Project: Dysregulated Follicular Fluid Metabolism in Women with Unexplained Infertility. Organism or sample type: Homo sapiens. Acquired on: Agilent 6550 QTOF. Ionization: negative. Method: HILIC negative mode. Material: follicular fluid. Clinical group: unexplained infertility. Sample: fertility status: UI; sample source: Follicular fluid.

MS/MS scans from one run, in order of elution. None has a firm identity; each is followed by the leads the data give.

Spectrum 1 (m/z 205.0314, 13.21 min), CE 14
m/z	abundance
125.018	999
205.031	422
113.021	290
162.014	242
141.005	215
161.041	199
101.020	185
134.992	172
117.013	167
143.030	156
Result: Precursor loses CO2 to 161.041.

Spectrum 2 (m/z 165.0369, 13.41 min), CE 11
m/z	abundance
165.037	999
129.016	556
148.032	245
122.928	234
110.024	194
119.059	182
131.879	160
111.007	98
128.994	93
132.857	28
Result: Precursor loses 2 H2O to 129.016. The spectrum may be mixed.

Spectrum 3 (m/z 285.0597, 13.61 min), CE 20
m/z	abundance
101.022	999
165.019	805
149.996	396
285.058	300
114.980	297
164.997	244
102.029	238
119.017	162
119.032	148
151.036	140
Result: Ion formula probably C12H13O8-. Much of the strong signal is not assigned to this ion.

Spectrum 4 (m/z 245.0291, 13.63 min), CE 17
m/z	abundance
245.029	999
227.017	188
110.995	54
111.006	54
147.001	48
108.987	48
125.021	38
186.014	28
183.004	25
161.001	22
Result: Tentatively O=C(O)C1CC(C(=O)O)C(C(=O)O)C1C(=O)O (C9H10O8, [M-H]-).

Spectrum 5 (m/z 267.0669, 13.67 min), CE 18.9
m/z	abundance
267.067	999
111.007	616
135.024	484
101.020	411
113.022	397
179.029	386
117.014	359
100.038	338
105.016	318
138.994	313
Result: Precursor loses C5H8O4 to 135.024, C6H10O5 to 105.016.

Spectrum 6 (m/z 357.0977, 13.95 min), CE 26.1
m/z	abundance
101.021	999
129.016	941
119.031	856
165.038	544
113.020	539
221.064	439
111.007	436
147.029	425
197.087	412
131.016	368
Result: Not annotated.

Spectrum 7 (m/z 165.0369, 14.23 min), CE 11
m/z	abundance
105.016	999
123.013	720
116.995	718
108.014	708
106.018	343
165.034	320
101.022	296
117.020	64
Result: Precursor loses C2H4O2 to 105.016, CH2O2 + H2O to 101.022.

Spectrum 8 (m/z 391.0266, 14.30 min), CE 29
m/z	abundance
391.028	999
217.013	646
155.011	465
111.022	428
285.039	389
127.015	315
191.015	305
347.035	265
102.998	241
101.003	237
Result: Unassigned.

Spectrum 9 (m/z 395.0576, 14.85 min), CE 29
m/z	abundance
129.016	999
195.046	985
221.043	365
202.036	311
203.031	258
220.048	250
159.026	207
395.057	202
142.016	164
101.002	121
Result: No confident match or formula.

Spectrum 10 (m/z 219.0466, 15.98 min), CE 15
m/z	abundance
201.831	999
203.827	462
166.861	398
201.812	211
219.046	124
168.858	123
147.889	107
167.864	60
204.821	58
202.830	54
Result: Likely inorganic or metal-containing ion. Confidence 0.80.

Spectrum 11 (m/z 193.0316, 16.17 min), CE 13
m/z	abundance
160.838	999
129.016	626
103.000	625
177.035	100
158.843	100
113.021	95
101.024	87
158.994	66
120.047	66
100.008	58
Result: Precursor loses CH2O2 + H2O to 129.016.

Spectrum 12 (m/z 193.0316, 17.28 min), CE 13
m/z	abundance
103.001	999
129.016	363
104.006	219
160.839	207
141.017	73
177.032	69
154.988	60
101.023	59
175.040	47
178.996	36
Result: Precursor loses CH2O2 + H2O to 129.016.

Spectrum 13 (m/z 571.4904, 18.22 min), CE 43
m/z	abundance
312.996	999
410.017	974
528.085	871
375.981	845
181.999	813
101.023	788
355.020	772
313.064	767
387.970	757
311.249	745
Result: Ion formula probably C34H67O6-. Much of the strong signal is not assigned to this ion.

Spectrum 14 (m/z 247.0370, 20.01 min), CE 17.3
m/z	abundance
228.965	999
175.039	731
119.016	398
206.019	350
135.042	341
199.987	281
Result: Ion formula probably C8H11N2O5S-. A better scan would help confirm this.

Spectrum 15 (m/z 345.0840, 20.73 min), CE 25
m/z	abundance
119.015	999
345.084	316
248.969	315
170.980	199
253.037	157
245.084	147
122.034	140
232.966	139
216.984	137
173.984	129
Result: Fragments with one fitting formula: 122.034 C5H4N3O-.

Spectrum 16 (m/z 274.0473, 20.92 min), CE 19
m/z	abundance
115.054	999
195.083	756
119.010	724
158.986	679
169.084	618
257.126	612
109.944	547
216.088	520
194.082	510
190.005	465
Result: Precursor loses HPO3 to 194.082. Fragments with one fitting formula: 115.054 C9H7-.

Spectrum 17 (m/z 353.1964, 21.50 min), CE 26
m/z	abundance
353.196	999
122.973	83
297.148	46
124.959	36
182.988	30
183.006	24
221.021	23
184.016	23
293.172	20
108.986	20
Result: Ion formula probably C19H29O6-. This ion alone may not settle the call.

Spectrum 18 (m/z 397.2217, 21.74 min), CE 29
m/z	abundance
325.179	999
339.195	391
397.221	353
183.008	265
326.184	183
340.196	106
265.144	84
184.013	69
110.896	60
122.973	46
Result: Tentative formulas, best first: C22H29N4O3- 0.44.
